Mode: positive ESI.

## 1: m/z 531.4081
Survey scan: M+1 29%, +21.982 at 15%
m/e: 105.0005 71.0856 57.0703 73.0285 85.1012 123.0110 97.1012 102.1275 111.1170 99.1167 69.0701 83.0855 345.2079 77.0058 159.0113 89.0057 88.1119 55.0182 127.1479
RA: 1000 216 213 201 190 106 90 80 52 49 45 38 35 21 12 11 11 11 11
assignment: [C3H5O2S+] [C5H11+] [C4H9+] [C3H5O2+] [C6H13+] [C3H7O3S+] [C7H13+] - [C8H15+] [C7H15+] [C5H9+] - - - - - - - -
-> [M+H]+ of C30H58O5S; probably CCCCCCCCCCCCOC(=O)CCSCCC(=O)OCCCCCCC(O)CCCCC or a near isomer. tR 26.3 min. Energy setting: 27.5.
Structure candidates for C30H58O5S [M+H]+, most likely first: Didodecyl 3,3'-sulphinylbispropionate, CCCCCCCCCCCCOC(=O)CC[S+]([O-])CCC(=O)OCCCCCCCCCCCC: 0.30; CCCCCCCCCCCCOC(=O)CCSCCC(=O)OCCCCCCC(O)CCCCC: 0.05; CCCCCCCCCCCCOC(=O)CCSCC(O)C(=O)OCCCCCCCCCCCC: 0.04; CC(C)CCCCCCCCCOC(=O)CC[S+]([O-])CCC(=O)OCCCCCCCCCC(C)C (in silico): 0.03; CCCCCCCCCCCCOC(=O)CCSCCC(=O)OCCCCCCCCCCCCO (in silico): 0.03; not listed: 0.55

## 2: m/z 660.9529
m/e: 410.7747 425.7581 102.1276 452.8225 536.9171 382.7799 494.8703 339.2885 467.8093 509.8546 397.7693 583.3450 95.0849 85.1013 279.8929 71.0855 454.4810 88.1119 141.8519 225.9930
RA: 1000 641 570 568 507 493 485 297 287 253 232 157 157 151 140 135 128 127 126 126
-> Reads as inorganic or metal-containing ion. tR 26.3 min. Energy setting: 27.5.

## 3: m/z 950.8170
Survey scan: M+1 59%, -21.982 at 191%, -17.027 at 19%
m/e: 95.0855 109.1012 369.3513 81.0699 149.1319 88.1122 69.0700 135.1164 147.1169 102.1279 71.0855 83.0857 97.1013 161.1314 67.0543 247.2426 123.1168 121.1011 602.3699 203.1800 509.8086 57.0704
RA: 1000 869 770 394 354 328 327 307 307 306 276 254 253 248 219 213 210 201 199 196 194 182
assignment: [C7H11+] [C8H13+] [C27H45+] [C6H9+] [C11H17+] [C5H14N+] [C5H9+] [C10H15+] [C11H15+] [C6H16N+] [C5H11+] [C6H11+] [C7H13+] [C12H17+] [C5H7+] [C18H31+] [C9H15+] [C9H13+] - [C15H23+] - [C4H9+]
-> Ion formula probably C61H108NO6+. tR 26.3 min. Energy setting: 27.5.

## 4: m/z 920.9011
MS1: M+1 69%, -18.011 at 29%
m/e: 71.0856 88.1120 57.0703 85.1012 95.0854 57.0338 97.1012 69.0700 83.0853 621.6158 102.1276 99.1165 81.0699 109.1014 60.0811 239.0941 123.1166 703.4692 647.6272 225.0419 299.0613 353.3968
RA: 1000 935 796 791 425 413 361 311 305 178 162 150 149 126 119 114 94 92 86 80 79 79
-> Low-mass fragments fit 123.1166 C9H15+, 109.1014 C8H13+, 102.1276 C6H16N+, 99.1165 C7H15+, 97.1012 C7H13+, 95.0854 C7H11+, 88.1120 C5H14N+, 85.1012 C6H13+, 83.0853 C6H11+, 81.0699 C6H9+, 71.0856 C5H11+, 69.0700 C5H9+, 60.0811 C3H10N+, 57.0703 C4H9+, 57.0338 C3H5O+. tR 26.3 min. Energy setting: 27.5.

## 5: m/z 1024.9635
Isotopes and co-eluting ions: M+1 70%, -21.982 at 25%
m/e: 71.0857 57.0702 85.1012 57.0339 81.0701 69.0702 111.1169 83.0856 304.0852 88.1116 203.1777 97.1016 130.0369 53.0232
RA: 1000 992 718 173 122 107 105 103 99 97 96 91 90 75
assignment: [C5H11+] [C4H9+] [C6H13+] [C3H5O+] [C6H9+] [C5H9+] [C8H15+] [C6H11+] - [C5H14N+] - [C7H13+] - -
-> Ion formula probably C67H126NO5+. This ion alone may not settle the call. tR 26.3 min. Energy setting: 27.5.

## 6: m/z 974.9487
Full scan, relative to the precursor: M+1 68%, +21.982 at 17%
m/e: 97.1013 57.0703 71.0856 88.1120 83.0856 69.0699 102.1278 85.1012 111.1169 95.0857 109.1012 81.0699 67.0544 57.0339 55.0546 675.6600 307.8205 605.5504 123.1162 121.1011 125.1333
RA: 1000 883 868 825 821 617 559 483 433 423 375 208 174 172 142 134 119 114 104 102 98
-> Low-mass fragments fit 123.1162 C9H15+, 121.1011 C9H13+, 111.1169 C8H15+, 109.1012 C8H13+, 102.1278 C6H16N+, 97.1013 C7H13+, 95.0857 C7H11+, 88.1120 C5H14N+, 85.1012 C6H13+, 83.0856 C6H11+, 81.0699 C6H9+, 71.0856 C5H11+, 69.0699 C5H9+, 67.0544 C5H7+, 57.0703 C4H9+, 57.0339 C3H5O+, 55.0546 C4H7+. tR 26.3 min. Energy setting: 27.5.

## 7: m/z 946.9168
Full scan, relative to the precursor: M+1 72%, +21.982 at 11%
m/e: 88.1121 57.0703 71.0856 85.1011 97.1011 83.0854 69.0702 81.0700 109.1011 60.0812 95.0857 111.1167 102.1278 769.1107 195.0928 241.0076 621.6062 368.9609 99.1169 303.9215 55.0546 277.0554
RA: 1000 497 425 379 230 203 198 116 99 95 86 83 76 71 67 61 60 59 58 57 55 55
assignment: [C5H14N+] [C4H9+] [C5H11+] [C6H13+] [C7H13+] [C6H11+] [C5H9+] [C6H9+] [C8H13+] [C3H10N+] [C7H11+] [C8H15+] [C6H16N+] - - - - - [C7H15+] - [C4H7+] -
-> Ion formula probably C61H120NO5+. This ion alone may not settle the call. tR 26.3 min. Energy setting: 27.5.

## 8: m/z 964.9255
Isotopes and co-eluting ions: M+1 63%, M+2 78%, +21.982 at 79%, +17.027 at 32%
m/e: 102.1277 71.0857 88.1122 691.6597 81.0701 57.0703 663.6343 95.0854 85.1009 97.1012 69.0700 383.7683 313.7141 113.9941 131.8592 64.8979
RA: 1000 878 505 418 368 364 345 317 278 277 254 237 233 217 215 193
assignment: - [C5H11+] - [C45H87O4+] [C6H9+] [C4H9+] - [C7H11+] [C6H13+] [C7H13+] [C5H9+] - - [C4H2O4+•] - -
-> Ion formula probably C61H122NO6+. Likely class: Glycerolipids. tR 26.3 min. Energy setting: 27.5.

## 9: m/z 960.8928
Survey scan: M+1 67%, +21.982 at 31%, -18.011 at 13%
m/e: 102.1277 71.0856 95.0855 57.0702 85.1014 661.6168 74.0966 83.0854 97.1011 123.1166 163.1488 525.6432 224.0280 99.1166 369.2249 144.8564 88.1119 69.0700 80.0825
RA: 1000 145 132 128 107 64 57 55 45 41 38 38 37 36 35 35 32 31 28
assignment: - [C5H11+] [C7H11+] [C4H9+] [C6H13+] - - [C6H11+] [C7H13+] [C9H15+] - - - - - - - - -
-> Ion formula probably C61H118NO6+. tR 26.3 min. Energy setting: 27.5.

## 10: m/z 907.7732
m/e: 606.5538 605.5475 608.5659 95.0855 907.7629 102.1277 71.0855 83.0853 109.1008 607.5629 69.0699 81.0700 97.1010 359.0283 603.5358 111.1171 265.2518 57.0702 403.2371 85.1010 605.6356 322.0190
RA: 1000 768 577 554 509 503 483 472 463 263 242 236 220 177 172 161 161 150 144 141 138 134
assignment: - [C39H73O4+] - [C7H11+] - - [C5H11+] [C6H11+] [C8H13+] [C39H75O4+] [C5H9+] [C6H9+] [C7H13+] - [C39H71O4+] [C8H15+] [C18H33O+] [C4H9+] - [C6H13+] - -
-> Ion formula probably C59H103O6+. This ion alone may not settle the call. The spectrum may be mixed. tR 26.4 min. Energy setting: 27.5.

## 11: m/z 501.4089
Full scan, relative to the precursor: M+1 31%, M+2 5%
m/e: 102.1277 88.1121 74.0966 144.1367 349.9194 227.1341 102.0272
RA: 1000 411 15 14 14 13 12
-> Low-mass fragments fit 102.1277 C6H16N+, 88.1121 C5H14N+. tR 26.4 min. Energy setting: 27.5.

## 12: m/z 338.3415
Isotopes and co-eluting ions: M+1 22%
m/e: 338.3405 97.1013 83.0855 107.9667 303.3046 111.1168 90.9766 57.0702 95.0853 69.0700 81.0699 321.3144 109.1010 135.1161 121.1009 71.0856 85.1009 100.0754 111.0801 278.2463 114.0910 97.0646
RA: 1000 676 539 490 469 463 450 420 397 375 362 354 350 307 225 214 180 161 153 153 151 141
assignment: [precursor] [C7H13+] [C6H11+] - [C22H39+ loss of H2O + NH3] [C8H15+] - [C4H9+] [C7H11+] [C5H9+] [C6H9+] [C22H41O+ loss of NH3] [C8H13+] [C10H15+] [C9H13+] [C5H11+] [C6H13+] [C5H10NO+] [C7H11O+] - [C6H12NO+] [C6H9O+]
-> Probably FA 22:1 amide, C22H43NO, as [M+H]+. tR 26.4 min. Energy setting: 27.5.

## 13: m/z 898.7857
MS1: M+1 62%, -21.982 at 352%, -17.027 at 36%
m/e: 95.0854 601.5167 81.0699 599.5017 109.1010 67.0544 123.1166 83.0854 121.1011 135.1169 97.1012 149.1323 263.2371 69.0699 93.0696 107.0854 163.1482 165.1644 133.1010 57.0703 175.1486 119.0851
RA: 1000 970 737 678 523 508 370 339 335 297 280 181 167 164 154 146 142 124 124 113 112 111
assignment: [C7H11+] [C39H69O4+] [C6H9+] [C39H67O4+] [C8H13+] [C5H7+] [C9H15+] [C6H11+] [C9H13+] [C10H15+] [C7H13+] [C11H17+] [C18H31O+] [C5H9+] [C7H9+] [C8H11+] [C12H19+] [C12H21+] [C10H13+] [C4H9+] [C13H19+] [C9H11+]
-> Ion formula probably C57H104NO6+. tR 26.4 min. Energy setting: 27.5.

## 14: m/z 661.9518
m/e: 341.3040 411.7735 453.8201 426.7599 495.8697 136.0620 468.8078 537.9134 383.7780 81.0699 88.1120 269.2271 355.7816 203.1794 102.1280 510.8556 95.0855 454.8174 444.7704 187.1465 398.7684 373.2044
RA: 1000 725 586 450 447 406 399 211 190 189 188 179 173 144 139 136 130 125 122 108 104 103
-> Low-mass fragments fit 102.1280 C6H16N+, 95.0855 C7H11+, 88.1120 C5H14N+, 81.0699 C6H9+. tR 26.4 min. Energy setting: 27.5.

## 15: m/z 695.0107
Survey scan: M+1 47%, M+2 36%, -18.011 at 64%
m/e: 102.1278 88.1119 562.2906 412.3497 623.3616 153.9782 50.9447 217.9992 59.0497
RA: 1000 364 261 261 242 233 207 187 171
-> Low-mass fragments fit 102.1278 C6H16N+, 88.1119 C5H14N+, 59.0497 C3H7O+. tR 26.4 min. Energy setting: 27.5.

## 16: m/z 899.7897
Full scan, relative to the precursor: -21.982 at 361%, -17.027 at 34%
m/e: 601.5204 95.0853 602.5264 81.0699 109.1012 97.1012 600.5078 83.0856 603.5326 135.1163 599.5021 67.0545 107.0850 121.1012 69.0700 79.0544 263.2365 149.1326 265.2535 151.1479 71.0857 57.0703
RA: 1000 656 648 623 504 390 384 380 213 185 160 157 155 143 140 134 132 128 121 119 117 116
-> Ion formula probably C57H104NO6+. tR 26.4 min. Energy setting: 27.5.

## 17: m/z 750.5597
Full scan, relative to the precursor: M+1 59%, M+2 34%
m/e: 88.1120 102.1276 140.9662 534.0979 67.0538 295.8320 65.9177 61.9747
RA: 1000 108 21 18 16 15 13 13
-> Tentative formulas, best first: C54H72NO+ 0.31. Low-mass fragments fit 102.1276 C6H16N+, 88.1120 C5H14N+. tR 26.4 min. Energy setting: 27.5.

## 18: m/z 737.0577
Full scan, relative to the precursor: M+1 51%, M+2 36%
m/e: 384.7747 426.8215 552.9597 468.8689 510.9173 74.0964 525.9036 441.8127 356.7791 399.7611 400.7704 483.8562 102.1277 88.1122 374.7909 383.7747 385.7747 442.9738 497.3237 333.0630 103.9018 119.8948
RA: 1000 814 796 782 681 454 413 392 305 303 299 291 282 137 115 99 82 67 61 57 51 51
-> Low-mass fragments fit 102.1277 C6H16N+, 88.1122 C5H14N+, 74.0964 C4H12N+. tR 26.4 min. Energy setting: 27.5.

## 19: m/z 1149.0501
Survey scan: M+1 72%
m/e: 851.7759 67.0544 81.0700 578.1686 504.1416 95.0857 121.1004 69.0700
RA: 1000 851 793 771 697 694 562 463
assignment: - [C5H7+] [C6H9+] - - [C7H11+] [C9H13+] [C5H9+]
-> Ion formula probably C75H138NO6+. tR 26.5 min. Energy setting: 27.5.

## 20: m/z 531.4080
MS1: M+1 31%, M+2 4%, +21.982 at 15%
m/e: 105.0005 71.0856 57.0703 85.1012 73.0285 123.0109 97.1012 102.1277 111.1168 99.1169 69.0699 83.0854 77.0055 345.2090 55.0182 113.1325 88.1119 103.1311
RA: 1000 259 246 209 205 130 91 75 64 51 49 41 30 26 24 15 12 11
assignment: [C3H5O2S+] [C5H11+] [C4H9+] [C6H13+] [C3H5O2+] [C3H7O3S+] [C7H13+] - [C8H15+] [C7H15+] [C5H9+] [C6H11+] - - - - - -
-> [M+H]+ of C30H58O5S; probably CCCCCCCCCCCCOC(=O)CCSCCC(=O)OCCCCCCC(O)CCCCC or a near isomer. Likely class: Carboxylic acids and derivatives. tR 26.5 min. Energy setting: 27.5.
Structure candidates for C30H58O5S [M+H]+, most likely first: Didodecyl 3,3'-sulphinylbispropionate, CCCCCCCCCCCCOC(=O)CC[S+]([O-])CCC(=O)OCCCCCCCCCCCC: 0.30; CCCCCCCCCCCCOC(=O)CCSCCC(=O)OCCCCCCC(O)CCCCC: 0.05; CCCCCCCCCCCCOC(=O)CCSCC(O)C(=O)OCCCCCCCCCCCC: 0.04; CC(C)CCCCCCCCCOC(=O)CC[S+]([O-])CCC(=O)OCCCCCCCCCC(C)C (in silico): 0.03; CCCCCCCCCCCCOC(=O)CCSCCC(=O)OCCCCCCCCCCCCO (in silico): 0.03; not listed: 0.55

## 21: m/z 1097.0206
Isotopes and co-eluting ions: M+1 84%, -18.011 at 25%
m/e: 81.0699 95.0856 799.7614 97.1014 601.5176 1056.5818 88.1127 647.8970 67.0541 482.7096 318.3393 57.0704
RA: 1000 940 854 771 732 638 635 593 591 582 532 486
assignment: [C6H9+] [C7H11+] - [C7H13+] - - - - [C5H7+] - - [C4H9+]
-> Composition C71H134NO6+; not identified further. This scan alone may not settle the call. tR 26.5 min. Energy setting: 27.5.

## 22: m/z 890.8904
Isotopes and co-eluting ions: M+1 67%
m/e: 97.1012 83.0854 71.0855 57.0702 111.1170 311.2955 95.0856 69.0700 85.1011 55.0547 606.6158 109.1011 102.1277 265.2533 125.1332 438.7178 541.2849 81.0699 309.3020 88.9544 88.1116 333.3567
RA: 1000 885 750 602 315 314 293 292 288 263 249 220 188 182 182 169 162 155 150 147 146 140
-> Low-mass fragments fit 111.1170 C8H15+, 109.1011 C8H13+, 102.1277 C6H16N+, 97.1012 C7H13+, 95.0856 C7H11+, 88.1116 C5H14N+, 85.1011 C6H13+, 83.0854 C6H11+, 81.0699 C6H9+, 71.0855 C5H11+, 69.0700 C5H9+, 57.0702 C4H9+, 55.0547 C4H7+. tR 26.5 min. Energy setting: 27.5.

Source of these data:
Instrument: Thermo Q Exactive Orbitrap
Run type: pooled QC
Method: positive mode
Run details: genotype: WT; sample source: Heart; material: Heart; chromatography: Reversed phase; Imtakt Cadenza CD-C18 (150 x 2.1mm, 3um)
Data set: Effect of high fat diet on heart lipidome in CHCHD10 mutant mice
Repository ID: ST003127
